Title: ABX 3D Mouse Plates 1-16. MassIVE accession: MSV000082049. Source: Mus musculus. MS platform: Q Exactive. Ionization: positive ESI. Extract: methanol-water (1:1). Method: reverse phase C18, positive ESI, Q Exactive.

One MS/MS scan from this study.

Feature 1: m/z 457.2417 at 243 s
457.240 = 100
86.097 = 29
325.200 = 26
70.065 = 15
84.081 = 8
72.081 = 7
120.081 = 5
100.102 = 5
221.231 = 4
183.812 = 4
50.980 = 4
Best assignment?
Neutral losses: C5H8O4 to 325.200. Small ions: 120.081 C8H10N+, 86.097 C5H12N+, 84.081 C5H10N+, 72.081 C4H10N+, 70.065 C4H8N+. Often a marker: 120.081 (phenylalanine immonium), 86.097 (leucine or isoleucine immonium), 84.081 (lysine or pipecolate immonium); isomers are possible. Candidate ion formulas, none certain: C28H33N4S+, score 0.12.
